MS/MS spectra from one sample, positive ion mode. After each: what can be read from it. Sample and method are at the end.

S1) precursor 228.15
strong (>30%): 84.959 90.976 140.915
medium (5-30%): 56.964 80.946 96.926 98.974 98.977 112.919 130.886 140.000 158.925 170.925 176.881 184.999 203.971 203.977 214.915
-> Reads as inorganic or metal-containing ion. Estimated probability 0.80. Observed at 110 s.

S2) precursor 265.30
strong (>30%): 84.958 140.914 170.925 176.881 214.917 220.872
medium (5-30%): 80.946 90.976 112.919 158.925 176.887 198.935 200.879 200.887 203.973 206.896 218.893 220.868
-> Reads as inorganic or metal-containing ion. Estimated probability 0.80. Observed at 110 s.

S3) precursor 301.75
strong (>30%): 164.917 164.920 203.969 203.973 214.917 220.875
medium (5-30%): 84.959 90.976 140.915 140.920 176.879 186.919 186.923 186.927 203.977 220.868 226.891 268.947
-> Reads as inorganic or metal-containing ion. Estimated probability 0.80. Observed at 110 s.

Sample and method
Organism listed for the study: Water
Preparation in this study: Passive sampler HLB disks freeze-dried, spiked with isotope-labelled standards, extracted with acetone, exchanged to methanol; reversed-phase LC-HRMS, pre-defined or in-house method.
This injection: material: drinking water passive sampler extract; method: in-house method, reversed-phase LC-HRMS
Tags: Network
